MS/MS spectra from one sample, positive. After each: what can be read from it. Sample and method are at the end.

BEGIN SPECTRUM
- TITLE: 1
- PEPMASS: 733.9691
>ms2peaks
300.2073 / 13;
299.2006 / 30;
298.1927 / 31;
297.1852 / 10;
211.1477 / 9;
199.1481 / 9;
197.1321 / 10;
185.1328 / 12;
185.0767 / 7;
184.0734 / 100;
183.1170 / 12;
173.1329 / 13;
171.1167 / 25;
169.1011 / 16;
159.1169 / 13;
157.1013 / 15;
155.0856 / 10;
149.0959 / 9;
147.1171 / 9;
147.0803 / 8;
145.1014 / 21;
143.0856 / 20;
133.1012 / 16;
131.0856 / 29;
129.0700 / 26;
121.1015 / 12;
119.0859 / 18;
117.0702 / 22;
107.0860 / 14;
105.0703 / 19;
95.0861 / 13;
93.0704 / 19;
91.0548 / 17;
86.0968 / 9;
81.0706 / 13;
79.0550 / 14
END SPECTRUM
Low-mass fragments fit 173.1329 C13H17+, 159.1169 C12H15+, 157.1013 C12H13+, 155.0856 C12H11+, 147.1171 C11H15+, 145.1014 C11H13+, 143.0856 C11H11+, 133.1012 C10H13+, 131.0856 C10H11+, 129.0700 C10H9+, 121.1015 C9H13+, 119.0859 C9H11+, 117.0702 C9H9+, 107.0860 C8H11+, 105.0703 C8H9+, 95.0861 C7H11+, 93.0704 C7H9+, 91.0548 C7H7+, 86.0968 C5H12N+, 81.0706 C6H9+, 79.0550 C6H7+. Eluted at 10.1 min.

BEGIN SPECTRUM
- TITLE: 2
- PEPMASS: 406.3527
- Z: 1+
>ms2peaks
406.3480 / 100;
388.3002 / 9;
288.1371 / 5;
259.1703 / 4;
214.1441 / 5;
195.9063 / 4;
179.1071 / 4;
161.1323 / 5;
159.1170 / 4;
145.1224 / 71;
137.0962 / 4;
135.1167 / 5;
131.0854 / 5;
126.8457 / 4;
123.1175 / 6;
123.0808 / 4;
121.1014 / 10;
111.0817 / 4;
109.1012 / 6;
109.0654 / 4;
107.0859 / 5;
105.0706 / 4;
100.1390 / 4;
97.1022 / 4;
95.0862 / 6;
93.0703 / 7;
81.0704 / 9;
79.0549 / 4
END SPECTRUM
Ranked ion formulas (unconfirmed): C22H48NO5+ 0.75. Assuming C22H48NO5+: main product ions: 214.1441 C11H20NO3+, 179.1071 C11H15O2+, 161.1323 C12H17+, 159.1170 C12H15+, 145.1224 C8H17O2+, 137.0962 C9H13O+, 135.1167 C10H15+, 131.0854 C10H11+, 123.1175 C9H15+, 123.0808 C8H11O+, 121.1014 C9H13+, 111.0817 C7H11O+, 109.1012 C8H13+, 109.0654 C7H9O+, 107.0859 C8H11+, 105.0706 C8H9+, 97.1022 C7H13+, 95.0862 C7H11+, 93.0703 C7H9+, 81.0704 C6H9+, 79.0549 C6H7+. Eluted at 10.2 min.

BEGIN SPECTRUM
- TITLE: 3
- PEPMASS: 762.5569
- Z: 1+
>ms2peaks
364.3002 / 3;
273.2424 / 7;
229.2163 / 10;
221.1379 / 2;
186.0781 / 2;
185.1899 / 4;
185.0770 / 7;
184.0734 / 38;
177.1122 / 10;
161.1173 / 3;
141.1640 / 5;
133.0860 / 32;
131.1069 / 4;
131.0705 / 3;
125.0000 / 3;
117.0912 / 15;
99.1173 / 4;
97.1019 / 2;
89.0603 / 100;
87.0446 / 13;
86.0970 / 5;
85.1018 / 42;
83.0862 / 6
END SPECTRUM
Low-mass fragments fit 133.0860 C6H13O3+, 117.0912 C6H13O2+, 89.0603 C4H9O2+, 87.0446 C4H7O2+, 85.1018 C6H13+, 83.0862 C6H11+. Eluted at 10.3 min.

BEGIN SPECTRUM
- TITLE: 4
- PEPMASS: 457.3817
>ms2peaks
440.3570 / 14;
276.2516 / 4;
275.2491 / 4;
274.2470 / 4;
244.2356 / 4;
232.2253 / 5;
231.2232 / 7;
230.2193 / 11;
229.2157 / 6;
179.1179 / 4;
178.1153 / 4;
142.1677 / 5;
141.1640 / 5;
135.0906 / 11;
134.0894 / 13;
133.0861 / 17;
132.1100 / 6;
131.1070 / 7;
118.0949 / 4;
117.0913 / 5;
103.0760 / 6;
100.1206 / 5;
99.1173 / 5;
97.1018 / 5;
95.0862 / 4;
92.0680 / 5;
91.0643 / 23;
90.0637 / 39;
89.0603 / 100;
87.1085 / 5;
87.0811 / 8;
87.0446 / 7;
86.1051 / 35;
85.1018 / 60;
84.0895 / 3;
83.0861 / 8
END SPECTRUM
Precursor loses NH3 to 440.3570. Low-mass fragments fit 133.0861 C6H13O3+, 131.1070 C7H15O2+, 103.0760 C5H11O2+, 99.1173 C7H15+, 89.0603 C4H9O2+, 87.0811 C5H11O+, 87.0446 C4H7O2+, 85.1018 C6H13+, 83.0861 C6H11+. Eluted at 10.4 min.

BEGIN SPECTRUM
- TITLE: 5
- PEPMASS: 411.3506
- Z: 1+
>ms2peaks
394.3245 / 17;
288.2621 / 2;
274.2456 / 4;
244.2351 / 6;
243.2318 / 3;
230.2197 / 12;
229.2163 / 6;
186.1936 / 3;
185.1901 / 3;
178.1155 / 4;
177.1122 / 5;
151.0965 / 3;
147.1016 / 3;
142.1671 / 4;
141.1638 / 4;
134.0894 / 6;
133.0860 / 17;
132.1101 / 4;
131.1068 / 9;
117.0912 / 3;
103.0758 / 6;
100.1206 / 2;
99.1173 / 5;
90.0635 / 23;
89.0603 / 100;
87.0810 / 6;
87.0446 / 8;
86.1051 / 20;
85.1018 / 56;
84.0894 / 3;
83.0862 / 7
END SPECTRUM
Ion C21H48NO6+, likely [M+NH4]+ of C21H44O6; structure open. What was isolated is the M+1 isotope of that ion. Confidence 0.78. Eluted at 10.5 min.

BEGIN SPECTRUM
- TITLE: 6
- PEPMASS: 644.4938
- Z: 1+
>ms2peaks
273.2423 / 10 "C16H33O3+";
229.2162 / 17 "C14H29O2+";
226.2168 / 2;
221.1384 / 2;
185.1901 / 5 "C12H25O+";
177.1122 / 10 "C8H17O4+";
175.1331 / 3;
161.1172 / 3;
141.1639 / 6 "C10H21+";
133.0860 / 21 "C6H13O3+";
131.1068 / 7 "C7H15O2+";
129.0911 / 2;
117.0913 / 18 "C6H13O2+";
99.1173 / 5 "C7H15+";
97.1017 / 2;
89.0603 / 100 "C4H9O2+";
87.0810 / 2;
87.0446 / 11 "C4H7O2+";
85.1018 / 52 "C6H13+";
83.0862 / 6 "C6H11+"
END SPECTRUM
[M+NH4]+ of C32H66O11; a weak lead is CCCCCCCCCCCCOCCOCCOCCOCCOCCOCCOCCOCCOCCOCCO or something close to it. Class: Organooxygen compounds. Confidence 0.52. Eluted at 10.5 min.

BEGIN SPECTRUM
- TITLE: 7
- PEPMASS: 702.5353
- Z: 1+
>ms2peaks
301.2736 / 6;
283.1744 / 2;
257.2473 / 9 "C16H33O2+";
213.2215 / 3;
184.0734 / 14 "C9H12O4+•";
177.1122 / 12 "C8H17O4+";
169.1951 / 2;
133.0861 / 37 "C6H13O3+";
131.1069 / 6 "C7H15O2+";
131.0707 / 3;
117.0913 / 10 "C6H13O2+";
111.1173 / 6 "C8H15+";
99.1173 / 3;
97.1017 / 7 "C7H13+";
89.0603 / 100 "C4H9O2+";
87.0811 / 2;
87.0447 / 11 "C4H7O2+";
85.1018 / 30 "C6H13+";
83.0862 / 4
END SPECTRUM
Ion C35H76NO12+, likely [M+NH4]+ of C35H72O12; structure open. Class: Organooxygen compounds. Confidence 0.90. Eluted at 10.9 min.
Ranked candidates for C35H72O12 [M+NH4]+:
CCCCCCCCCCCCCOCCOCCOCCOCCOCCOCCOCCOCCOCCOCCOCCO (0.30)
CC(C)CCCCCCCCCCOCCOCCOCCOCCOCCOCCOCCOCCOCCOCCOCCO (0.08)
something else (0.62)

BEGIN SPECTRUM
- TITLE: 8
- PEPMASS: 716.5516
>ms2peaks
611.9897 / 3;
575.5057 / 3;
301.2741 / 9 "C18H37O3+";
257.2476 / 13 "C16H33O2+";
239.0949 / 3;
221.1391 / 2;
213.2214 / 4 "C14H29O+";
184.0734 / 5;
177.1124 / 10 "C8H17O4+";
175.1335 / 3;
169.0529 / 3;
168.0559 / 4;
167.0556 / 13 "C5H11O6+";
161.1177 / 3;
151.0419 / 2;
149.0450 / 9 "C5H9O5+";
135.1018 / 2;
133.0861 / 26 "C6H13O3+";
131.1067 / 9 "C7H15O2+";
131.0702 / 3;
130.0867 / 2;
117.0913 / 14 "C6H13O2+";
114.0739 / 4;
113.1328 / 3;
111.1173 / 8 "C8H15+";
103.0759 / 2;
99.1174 / 4;
97.1017 / 12 "C7H13+";
93.0550 / 4 "C3H9O3+";
92.0574 / 2;
91.0580 / 26;
89.0603 / 100 "C4H9O2+";
87.0810 / 4;
87.0447 / 12 "C4H7O2+";
85.1018 / 41 "C6H13+";
83.0861 / 5 "C6H11+"
END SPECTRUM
[M+NH4]+ of C36H74O12; a weak lead is CCCCCCCCCCCCCCOCCOCCOCCOCCOCCOCCOCCOCCOCCOCCOCCO or something close to it. Class: Organooxygen compounds. Confidence 0.63. Eluted at 11.0 min.
Ranked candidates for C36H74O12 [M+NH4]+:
CCCCCCCCCCCCCCOCCOCCOCCOCCOCCOCCOCCOCCOCCOCCOCCO (0.63)
something else (0.37)

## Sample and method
Source given for the study: environmental samples
Acquired on: Q Exactive
Preparation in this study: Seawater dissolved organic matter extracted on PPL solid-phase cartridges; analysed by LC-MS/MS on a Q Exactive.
Extract: PPL solid phase extraction
Material: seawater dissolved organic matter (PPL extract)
Setting: coastal survey (SMART)
Study: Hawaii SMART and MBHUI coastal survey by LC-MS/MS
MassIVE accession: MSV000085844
